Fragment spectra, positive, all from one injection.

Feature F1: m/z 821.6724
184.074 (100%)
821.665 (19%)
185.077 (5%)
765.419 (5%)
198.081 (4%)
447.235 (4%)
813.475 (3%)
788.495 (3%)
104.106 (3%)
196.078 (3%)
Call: C45H94N2O8P+; most likely C45H93N2O8P as [M+H]+. No structure assigned. (p = 0.79). Retention 6.7 min.

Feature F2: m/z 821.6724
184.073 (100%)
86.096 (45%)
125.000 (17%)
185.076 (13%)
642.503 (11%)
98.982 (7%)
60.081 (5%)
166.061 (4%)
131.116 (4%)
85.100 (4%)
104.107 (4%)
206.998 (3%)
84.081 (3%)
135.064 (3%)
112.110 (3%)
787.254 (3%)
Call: Best ion formula, uncertain: C45H94N2O8P+. (p = 0.79). Retention 6.7 min.
Assigned peaks: m/z 642.503 C33H73NO8P+ | m/z 125.000 C2H6O4P+ | m/z 86.096 C5H12N+ | m/z 60.081 C3H10N+

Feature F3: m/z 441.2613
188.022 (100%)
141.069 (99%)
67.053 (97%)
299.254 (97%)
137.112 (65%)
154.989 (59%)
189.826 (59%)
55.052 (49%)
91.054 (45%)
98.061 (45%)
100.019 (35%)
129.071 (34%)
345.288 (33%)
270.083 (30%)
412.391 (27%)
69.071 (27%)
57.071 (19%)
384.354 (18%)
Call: Small ions: 91.054 C7H7+, 69.071 C5H9+, 67.053 C5H7+, 57.071 C4H9+. Formula: undetermined. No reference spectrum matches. Retention 6.7 min.

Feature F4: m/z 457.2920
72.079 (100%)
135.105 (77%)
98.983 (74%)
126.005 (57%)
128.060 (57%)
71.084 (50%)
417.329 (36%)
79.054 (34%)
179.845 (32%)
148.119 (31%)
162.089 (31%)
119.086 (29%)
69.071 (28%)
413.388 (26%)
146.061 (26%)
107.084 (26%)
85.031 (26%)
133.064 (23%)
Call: Small ions: 119.086 C9H11+, 79.054 C6H7+, 69.071 C5H9+. Formula: undetermined. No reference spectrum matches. Retention 6.7 min.

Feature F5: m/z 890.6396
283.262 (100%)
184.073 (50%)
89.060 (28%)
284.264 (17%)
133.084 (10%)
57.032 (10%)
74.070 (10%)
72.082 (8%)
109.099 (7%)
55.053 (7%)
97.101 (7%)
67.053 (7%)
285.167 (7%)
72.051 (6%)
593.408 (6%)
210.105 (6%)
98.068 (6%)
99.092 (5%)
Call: Small ions: 99.092 C5H11N2+, 97.101 C7H13+, 89.060 C4H9O2+, 67.053 C5H7+. Formula: undetermined. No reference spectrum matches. Retention 6.7 min.

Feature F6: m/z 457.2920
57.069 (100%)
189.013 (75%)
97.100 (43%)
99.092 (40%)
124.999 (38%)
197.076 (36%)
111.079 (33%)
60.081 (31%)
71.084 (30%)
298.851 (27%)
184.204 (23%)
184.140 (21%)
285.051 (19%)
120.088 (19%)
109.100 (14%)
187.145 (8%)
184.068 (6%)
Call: Small ions: 109.100 C8H13+, 99.092 C5H11N2+, 97.100 C7H13+, 60.081 C3H10N+. Formula: undetermined. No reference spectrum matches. Retention 6.7 min.

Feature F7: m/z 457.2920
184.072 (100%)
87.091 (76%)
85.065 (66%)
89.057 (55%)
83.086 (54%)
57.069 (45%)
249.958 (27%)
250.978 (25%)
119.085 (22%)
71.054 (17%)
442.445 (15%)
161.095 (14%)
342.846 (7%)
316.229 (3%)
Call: Small ions: 119.085 C9H11+, 87.091 C4H11N2+, 85.065 C5H9O+, 83.086 C6H11+, 57.069 C4H9+. Formula: undetermined. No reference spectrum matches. Retention 6.7 min.

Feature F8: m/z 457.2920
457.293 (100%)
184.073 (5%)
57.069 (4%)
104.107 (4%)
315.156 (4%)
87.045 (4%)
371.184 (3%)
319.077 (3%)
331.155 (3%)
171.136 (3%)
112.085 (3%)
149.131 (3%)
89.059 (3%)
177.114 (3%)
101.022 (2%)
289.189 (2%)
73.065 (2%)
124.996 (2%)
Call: Small ions: 104.107 C5H14NO+, 101.022 C4H5O3+, 89.059 C4H9O2+, 87.045 C4H7O2+. Formula: undetermined. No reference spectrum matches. Retention 6.7 min.

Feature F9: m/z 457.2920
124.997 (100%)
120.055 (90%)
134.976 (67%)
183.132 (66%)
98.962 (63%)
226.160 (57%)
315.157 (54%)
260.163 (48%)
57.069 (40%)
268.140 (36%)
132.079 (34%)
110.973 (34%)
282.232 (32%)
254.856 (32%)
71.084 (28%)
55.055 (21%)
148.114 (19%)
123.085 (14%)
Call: Small ions: 57.069 C4H9+, 55.055 C4H7+. Formula: undetermined. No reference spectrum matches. Retention 6.7 min.

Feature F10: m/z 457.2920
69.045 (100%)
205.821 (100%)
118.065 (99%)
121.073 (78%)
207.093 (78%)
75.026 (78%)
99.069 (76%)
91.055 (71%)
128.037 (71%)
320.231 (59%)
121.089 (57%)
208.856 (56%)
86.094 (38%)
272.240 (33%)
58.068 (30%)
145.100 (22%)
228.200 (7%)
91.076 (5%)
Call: Small ions: 145.100 C11H13+, 118.065 C8H8N+, 91.055 C7H7+, 69.045 C3H5N2+. Formula: undetermined. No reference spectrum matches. Retention 6.7 min.

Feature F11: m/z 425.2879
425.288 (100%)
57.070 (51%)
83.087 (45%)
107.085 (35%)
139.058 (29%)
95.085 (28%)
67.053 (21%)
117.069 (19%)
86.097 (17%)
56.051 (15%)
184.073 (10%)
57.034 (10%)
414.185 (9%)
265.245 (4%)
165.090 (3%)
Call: Small ions: 107.085 C8H11+, 95.085 C7H11+, 86.097 C5H12N+, 57.070 C4H9+, 57.034 C3H5O+. Formula: undetermined. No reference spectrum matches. Retention 6.8 min.

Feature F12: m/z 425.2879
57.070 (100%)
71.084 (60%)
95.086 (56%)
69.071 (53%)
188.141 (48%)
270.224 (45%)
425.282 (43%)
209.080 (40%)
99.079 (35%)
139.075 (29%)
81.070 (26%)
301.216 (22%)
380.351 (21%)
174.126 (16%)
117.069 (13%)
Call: [M+Na]+ of C22H42O6, probably Triethylene glycol bis(2-ethylhexanoate), CCCCC(CC)C(=O)OCCOCCOCCOC(=O)C(CC)CCCC. Another ion of the same compound would help confirm this. (p = 0.80). Retention 6.8 min.
Assigned peaks: m/z 425.282 precursor | m/z 301.216 C20H29O2+ | m/z 139.075 C8H11O2+ | m/z 117.069 C9H9+ | m/z 95.086 C7H11+ | m/z 81.070 C6H9+ | m/z 69.071 C5H9+ | m/z 57.070 C4H9+ (piece *CCCC)

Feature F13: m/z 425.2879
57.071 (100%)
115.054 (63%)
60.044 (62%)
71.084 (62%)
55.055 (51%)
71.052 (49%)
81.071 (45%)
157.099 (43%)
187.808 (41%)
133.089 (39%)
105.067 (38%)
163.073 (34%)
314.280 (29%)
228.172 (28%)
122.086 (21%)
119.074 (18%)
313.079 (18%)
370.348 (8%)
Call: Composition C22H42NaO6+; not identified further. Another ion of the same compound would help confirm this. Retention 6.8 min.

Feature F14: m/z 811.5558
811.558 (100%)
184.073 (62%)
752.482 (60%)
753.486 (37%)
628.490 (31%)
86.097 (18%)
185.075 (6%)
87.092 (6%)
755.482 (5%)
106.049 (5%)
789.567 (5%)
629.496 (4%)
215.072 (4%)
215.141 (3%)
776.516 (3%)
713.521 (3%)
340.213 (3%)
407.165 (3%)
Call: Best ion formula, uncertain: C42H81N2NaO9P+. (p = 0.61). Retention 6.9 min.
Assigned peaks: m/z 811.558 precursor | m/z 752.482 C39H72NNaO9P+ loss of C3H9N | m/z 215.141 C13H20NaO+ | m/z 87.092 C4H11N2+ | m/z 86.097 C5H12N+

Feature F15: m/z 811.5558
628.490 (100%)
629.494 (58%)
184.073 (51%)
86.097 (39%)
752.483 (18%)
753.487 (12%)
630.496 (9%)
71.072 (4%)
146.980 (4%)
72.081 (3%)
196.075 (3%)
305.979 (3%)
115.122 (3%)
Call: Best ion formula, uncertain: C42H81N2NaO9P+. (p = 0.61). Retention 6.9 min.
Assigned peaks: m/z 752.483 C39H72NNaO9P+ loss of C3H9N | m/z 86.097 C5H12N+

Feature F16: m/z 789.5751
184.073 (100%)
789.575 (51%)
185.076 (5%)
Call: Best ion formula, uncertain: C42H82N2O9P+. (p = 0.78). Retention 6.9 min.

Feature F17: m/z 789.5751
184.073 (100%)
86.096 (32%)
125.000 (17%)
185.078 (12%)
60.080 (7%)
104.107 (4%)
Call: Best ion formula, uncertain: C42H82N2O9P+. This scan alone may not settle the call. (p = 0.76). Retention 6.9 min.
Assigned peaks: m/z 125.000 C2H6O4P+ | m/z 104.107 C5H14NO+ | m/z 86.096 C5H12N+ | m/z 60.080 C3H10N+

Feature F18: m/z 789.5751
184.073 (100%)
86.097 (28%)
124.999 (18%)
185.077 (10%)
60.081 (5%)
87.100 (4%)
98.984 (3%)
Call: Best ion formula, uncertain: C42H82N2O9P+. This scan alone may not settle the call. (p = 0.80). Retention 7.0 min.
Assigned peaks: m/z 124.999 C2H6O4P+ | m/z 86.097 C5H12N+ | m/z 60.081 C3H10N+

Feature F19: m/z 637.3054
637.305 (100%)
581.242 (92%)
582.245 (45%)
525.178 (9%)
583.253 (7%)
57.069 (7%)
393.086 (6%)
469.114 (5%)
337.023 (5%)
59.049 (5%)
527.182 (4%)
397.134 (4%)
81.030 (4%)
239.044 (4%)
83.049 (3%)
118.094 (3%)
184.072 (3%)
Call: Best ion formula, uncertain: C23H46N6NaO13+. This scan alone may not settle the call. (p = 0.76). Retention 7.0 min.
Assigned peaks: m/z 637.305 precursor | m/z 583.253 C19H40N6NaO13+ loss of C4H6 | m/z 581.242 C19H38N6NaO13+ loss of C4H8 | m/z 525.178 C15H30N6NaO13+ | m/z 469.114 C11H22N6NaO13+ | m/z 59.049 C3H7O+ | m/z 57.069 C4H9+

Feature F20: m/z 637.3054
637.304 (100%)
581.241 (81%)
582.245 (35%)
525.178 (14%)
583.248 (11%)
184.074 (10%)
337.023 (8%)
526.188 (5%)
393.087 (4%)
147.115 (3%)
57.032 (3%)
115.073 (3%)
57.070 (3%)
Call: Best ion formula, uncertain: C23H46N6NaO13+. This scan alone may not settle the call. (p = 0.83). Retention 7.1 min.
Assigned peaks: m/z 637.304 precursor | m/z 581.241 C19H38N6NaO13+ loss of C4H8 | m/z 525.178 C15H30N6NaO13+ | m/z 393.087 C10H18N4NaO11+

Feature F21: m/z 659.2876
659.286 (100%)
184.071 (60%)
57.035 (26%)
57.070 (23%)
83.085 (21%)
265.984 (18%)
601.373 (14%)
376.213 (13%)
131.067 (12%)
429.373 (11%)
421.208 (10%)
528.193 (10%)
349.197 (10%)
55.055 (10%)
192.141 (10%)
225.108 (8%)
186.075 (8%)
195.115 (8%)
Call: Small ions: 83.085 C6H11+, 57.070 C4H9+, 55.055 C4H7+. Formula: undetermined. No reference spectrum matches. Retention 7.1 min.

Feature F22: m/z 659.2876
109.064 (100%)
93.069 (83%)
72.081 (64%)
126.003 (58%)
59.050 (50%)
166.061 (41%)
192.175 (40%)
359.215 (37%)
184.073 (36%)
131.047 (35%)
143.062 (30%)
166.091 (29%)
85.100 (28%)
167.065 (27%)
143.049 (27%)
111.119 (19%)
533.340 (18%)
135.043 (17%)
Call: Small ions: 93.069 C7H9+, 85.100 C6H13+, 72.081 C4H10N+, 59.050 C3H7O+. Formula: undetermined. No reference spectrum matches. Retention 7.1 min.

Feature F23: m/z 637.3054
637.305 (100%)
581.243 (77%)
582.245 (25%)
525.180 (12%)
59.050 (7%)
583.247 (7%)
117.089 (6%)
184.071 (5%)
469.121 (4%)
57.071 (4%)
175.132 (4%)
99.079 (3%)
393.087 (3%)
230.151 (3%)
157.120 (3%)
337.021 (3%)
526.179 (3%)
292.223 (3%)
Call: Best ion formula, uncertain: C23H46N6NaO13+. This scan alone may not settle the call. Retention 7.1 min.

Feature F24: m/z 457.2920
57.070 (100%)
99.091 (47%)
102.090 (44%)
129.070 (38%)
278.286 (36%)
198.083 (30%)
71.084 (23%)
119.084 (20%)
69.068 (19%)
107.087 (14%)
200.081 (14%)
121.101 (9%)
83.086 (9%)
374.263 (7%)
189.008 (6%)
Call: Small ions: 129.070 C10H9+, 121.101 C9H13+, 99.091 C5H11N2+, 83.086 C6H11+, 57.070 C4H9+. Formula: undetermined. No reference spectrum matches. Retention 7.1 min.

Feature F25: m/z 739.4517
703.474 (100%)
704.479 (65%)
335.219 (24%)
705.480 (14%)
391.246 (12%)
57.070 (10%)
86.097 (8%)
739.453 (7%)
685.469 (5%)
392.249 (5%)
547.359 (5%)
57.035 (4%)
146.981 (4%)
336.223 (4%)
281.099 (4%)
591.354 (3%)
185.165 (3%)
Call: Neutral losses: HCl to 703.474. Small ions: 86.097 C5H12N+, 57.070 C4H9+. Formula: undetermined. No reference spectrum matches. Retention 7.2 min.

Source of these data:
Organism or sample type: Tunicata
Instrument: 6545 Q-TOF LC/MS
Preparation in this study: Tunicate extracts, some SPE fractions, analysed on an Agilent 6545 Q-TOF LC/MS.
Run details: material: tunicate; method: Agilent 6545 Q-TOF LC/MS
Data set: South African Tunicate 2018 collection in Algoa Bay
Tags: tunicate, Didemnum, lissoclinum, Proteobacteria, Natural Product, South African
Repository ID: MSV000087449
